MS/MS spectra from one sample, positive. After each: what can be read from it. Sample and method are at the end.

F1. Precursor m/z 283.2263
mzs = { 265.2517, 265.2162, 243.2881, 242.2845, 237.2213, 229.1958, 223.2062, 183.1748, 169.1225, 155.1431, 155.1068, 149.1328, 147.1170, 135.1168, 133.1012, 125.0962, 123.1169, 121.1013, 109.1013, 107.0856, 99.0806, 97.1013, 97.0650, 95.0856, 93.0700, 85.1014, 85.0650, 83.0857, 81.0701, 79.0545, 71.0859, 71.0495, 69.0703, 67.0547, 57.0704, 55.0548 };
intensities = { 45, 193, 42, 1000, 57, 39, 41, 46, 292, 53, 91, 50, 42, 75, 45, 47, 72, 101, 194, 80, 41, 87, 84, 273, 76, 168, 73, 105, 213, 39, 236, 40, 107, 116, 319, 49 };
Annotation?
Mass differences fit H2O to 265.2162. Ion formula C17H31O3+; adduct and structure open. This scan alone may not settle the call. Confidence 0.96. Elutes at 315 s.

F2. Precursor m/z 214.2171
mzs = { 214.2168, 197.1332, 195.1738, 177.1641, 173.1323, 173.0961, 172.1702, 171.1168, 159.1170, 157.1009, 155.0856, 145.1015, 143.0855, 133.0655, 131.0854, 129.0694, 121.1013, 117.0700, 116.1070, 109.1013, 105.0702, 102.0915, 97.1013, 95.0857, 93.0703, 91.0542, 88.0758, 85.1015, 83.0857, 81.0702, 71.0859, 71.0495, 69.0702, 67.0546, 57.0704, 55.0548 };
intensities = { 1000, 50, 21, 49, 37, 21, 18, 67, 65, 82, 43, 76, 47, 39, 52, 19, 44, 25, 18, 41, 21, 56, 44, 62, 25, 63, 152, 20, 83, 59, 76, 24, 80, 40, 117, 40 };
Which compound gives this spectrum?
Mass differences fit C3H6 to 172.1702. C13H28NO+; most likely C13H27NO as [M+H]+. No structure assigned. Confidence 0.93. Elutes at 317 s.
Chance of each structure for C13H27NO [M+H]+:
Tridecanamide, CCCCCCCCCCCCC(N)=O 0.13
not listed 0.87

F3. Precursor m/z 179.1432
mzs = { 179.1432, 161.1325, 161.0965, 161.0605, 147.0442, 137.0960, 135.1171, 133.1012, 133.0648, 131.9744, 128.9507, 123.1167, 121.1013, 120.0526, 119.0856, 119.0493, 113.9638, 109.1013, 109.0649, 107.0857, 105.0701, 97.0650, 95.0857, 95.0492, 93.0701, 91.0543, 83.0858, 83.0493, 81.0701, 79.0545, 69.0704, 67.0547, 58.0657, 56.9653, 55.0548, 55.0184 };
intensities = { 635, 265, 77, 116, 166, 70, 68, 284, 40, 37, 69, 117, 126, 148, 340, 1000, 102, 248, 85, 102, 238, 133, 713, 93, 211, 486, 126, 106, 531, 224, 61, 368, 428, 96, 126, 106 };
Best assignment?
Mass differences fit H2O to 161.1325. Ion formula C12H19O+; adduct and structure open. Confidence 1.00. Elutes at 317 s.

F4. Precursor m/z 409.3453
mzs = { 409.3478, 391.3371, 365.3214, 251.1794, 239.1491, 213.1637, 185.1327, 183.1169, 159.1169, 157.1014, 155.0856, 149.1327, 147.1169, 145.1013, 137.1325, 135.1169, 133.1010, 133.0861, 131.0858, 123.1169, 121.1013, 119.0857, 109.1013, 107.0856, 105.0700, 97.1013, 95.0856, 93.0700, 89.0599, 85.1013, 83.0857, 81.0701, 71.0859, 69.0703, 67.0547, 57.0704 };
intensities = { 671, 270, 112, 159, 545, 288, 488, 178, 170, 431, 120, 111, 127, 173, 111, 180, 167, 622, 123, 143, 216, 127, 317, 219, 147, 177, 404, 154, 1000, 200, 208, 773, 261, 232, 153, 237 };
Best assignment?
Ion formula probably C29H45O+. This scan alone may not settle the call. Confidence 0.83. Elutes at 317 s.

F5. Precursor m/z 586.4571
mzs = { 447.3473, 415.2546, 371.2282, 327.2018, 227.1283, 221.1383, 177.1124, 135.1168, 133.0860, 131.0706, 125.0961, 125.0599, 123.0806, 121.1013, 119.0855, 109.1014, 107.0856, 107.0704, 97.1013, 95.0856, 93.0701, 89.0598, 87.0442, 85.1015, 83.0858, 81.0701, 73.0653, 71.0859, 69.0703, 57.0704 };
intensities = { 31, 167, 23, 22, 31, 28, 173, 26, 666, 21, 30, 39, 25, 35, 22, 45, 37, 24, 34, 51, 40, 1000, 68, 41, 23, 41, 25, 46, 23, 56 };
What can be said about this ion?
[M+NH4]+ of C29H60O10; a weak lead is CCCCCCCCCCCOCCOCCOCCOCCOCCOCCOCCOCCOCCO or something close to it. Likely class: Organooxygen compounds. Confidence 0.66. Elutes at 317 s.
Chance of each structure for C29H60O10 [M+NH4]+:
CCCCCCCCCCCOCCOCCOCCOCCOCCOCCOCCOCCOCCO 0.66
not listed 0.34

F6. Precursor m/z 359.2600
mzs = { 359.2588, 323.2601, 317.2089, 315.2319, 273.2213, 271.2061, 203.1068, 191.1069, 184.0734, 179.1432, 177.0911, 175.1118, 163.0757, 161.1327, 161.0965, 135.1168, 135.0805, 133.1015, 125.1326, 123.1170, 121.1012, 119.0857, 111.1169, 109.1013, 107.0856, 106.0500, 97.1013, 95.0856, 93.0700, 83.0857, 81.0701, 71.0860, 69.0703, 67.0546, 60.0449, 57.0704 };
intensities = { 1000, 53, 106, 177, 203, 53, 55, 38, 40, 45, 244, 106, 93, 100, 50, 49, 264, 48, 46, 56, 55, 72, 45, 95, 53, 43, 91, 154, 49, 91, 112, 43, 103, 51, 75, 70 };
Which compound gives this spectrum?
Ion formula probably C23H35O3+. Confidence 0.78. Elutes at 318 s.

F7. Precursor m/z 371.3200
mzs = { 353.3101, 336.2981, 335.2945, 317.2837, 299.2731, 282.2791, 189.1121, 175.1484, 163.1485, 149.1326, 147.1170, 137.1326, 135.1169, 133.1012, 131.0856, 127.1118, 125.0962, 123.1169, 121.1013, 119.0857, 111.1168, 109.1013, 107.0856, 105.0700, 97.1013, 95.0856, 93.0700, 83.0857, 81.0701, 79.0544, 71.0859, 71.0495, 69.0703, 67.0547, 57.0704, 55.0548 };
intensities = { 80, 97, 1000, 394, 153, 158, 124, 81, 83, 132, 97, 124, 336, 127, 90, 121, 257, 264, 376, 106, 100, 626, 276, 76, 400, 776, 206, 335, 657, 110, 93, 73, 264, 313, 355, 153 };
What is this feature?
Fragments with one fitting formula: 109.1013 C8H13+, 95.0856 C7H11+, 81.0701 C6H9+. Formula: undetermined. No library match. Elutes at 318 s.

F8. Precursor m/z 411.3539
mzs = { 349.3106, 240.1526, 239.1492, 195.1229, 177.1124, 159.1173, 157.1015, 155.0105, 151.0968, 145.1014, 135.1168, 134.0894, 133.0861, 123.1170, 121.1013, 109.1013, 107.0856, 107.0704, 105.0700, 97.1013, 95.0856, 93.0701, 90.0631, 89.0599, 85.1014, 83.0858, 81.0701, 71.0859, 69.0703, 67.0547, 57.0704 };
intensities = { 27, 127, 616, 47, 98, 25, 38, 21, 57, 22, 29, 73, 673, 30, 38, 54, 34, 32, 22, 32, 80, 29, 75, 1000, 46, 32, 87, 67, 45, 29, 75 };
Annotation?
Fragments with one fitting formula: 95.0856 C7H11+, 89.0599 C4H9O2+, 81.0701 C6H9+. Commonly read as 89.0599 (polyethylene glycol unit), though other structures fit. Formula: undetermined. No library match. Elutes at 320 s.

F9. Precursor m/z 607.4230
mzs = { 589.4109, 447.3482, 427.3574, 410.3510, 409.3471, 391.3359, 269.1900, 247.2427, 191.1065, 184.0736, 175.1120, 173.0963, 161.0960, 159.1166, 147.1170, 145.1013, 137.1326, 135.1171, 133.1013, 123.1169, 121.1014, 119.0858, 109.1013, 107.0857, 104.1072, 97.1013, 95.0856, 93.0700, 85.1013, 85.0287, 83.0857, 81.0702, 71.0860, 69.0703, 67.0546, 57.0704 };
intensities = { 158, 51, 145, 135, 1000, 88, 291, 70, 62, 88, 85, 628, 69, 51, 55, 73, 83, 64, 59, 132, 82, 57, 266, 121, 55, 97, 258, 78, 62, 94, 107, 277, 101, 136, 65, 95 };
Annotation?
Mass differences fit H2O to 589.4109. C35H59O8+; most likely C35H58O8 as [M+H]+. No structure assigned. Confidence 0.75. Elutes at 321 s.

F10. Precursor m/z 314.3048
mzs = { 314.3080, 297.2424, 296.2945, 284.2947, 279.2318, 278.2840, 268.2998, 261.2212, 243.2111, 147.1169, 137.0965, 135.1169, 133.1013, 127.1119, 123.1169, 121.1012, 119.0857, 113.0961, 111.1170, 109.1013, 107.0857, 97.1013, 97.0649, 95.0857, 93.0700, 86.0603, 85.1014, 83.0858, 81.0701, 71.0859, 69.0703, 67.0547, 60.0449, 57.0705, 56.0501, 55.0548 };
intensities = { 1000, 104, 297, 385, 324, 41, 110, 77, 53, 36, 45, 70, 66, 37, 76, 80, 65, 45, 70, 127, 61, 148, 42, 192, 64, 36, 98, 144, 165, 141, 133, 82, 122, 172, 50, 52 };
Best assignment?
Mass differences fit H2O to 296.2945, CH2O to 284.2947, 2 H2O to 278.2840, CH2O2 to 268.2998. Fragments with one fitting formula: 95.0857 C7H11+, 81.0701 C6H9+, 57.0705 C4H9+. Formula: undetermined. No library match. Elutes at 323 s.

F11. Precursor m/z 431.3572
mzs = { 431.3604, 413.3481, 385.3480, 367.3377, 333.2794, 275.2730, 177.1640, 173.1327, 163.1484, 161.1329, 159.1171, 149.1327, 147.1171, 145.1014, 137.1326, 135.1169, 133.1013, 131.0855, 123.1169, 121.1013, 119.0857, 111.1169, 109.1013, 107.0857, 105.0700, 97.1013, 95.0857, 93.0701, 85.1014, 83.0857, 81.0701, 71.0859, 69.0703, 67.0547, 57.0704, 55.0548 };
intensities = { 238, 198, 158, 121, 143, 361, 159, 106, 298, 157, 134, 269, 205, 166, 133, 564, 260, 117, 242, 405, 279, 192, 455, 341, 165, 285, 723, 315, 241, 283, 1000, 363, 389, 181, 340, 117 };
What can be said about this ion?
Mass differences fit H2O to 413.3481. Fragments with one fitting formula: 109.1013 C8H13+, 95.0857 C7H11+, 81.0701 C6H9+. Tentative formulas, best first: C22H47N4O4+, score 0.12. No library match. Elutes at 324 s.

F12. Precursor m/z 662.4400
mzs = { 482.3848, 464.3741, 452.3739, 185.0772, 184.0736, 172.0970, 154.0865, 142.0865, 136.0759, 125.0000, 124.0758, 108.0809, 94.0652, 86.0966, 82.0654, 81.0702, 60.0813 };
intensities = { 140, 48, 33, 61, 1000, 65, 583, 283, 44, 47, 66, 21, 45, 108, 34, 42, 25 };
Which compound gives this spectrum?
Ion formula probably C34H65NO9P+. Confidence 0.58. Elutes at 325 s.

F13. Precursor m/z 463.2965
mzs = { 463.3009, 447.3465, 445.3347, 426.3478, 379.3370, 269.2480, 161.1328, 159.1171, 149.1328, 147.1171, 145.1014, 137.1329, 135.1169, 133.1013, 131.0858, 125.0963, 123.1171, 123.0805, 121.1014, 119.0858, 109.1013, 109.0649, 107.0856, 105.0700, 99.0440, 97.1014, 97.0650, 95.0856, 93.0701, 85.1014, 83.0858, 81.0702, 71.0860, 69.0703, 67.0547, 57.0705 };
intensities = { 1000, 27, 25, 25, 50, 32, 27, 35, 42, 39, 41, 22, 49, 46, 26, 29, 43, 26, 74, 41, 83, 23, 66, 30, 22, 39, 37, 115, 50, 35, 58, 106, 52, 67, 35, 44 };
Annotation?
Fragments with one fitting formula: 109.1013 C8H13+, 95.0856 C7H11+, 81.0702 C6H9+. Tentative formulas, best first: C27H44O4P+, score 0.20; C29H39N2O3+, score 0.20. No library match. Elutes at 325 s.

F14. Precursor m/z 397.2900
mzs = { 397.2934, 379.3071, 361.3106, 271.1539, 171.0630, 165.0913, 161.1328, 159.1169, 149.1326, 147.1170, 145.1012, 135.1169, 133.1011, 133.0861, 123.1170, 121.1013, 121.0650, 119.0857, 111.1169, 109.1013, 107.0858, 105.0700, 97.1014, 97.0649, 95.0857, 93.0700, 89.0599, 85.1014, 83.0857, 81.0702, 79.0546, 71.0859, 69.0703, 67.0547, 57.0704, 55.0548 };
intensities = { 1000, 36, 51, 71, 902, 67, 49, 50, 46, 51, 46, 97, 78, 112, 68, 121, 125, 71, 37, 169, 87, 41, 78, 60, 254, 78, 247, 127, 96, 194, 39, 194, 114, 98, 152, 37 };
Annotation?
Fragments with one fitting formula: 95.0857 C7H11+, 89.0599 C4H9O2+, 71.0859 C5H11+. Commonly read as 89.0599 (polyethylene glycol unit), though other structures fit. Formula: undetermined. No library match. Elutes at 326 s.

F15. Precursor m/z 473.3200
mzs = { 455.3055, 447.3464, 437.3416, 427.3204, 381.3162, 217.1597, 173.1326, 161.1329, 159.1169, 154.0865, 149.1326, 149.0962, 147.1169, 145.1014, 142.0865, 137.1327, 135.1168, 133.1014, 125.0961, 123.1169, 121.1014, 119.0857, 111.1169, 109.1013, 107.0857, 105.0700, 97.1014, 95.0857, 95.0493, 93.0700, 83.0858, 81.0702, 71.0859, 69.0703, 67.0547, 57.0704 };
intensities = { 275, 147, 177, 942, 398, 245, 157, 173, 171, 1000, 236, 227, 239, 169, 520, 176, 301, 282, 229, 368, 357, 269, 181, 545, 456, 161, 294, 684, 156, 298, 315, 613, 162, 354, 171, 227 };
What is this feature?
Fragments with one fitting formula: 154.0865 C8H12NO2+, 95.0857 C7H11+, 81.0702 C6H9+. Formula: undetermined. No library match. Elutes at 326 s.

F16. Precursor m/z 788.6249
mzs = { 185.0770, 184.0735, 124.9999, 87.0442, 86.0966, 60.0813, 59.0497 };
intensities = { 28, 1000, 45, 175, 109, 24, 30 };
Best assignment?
Fragments with one fitting formula: 87.0442 C4H7O2+, 86.0966 C5H12N+. Formula: undetermined. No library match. Elutes at 326 s.

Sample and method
Species: Homo sapiens
Mass spectrometer: Q Exactive
Study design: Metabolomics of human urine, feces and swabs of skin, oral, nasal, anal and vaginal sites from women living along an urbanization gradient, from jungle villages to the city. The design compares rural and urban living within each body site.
Sample metadata: clinical group: healthy; extract: ethanol-water (9:1); method: C18 positive ESI, Q Exactive; material: oral cavity
Data set: Amerindians UrbanizationGradient
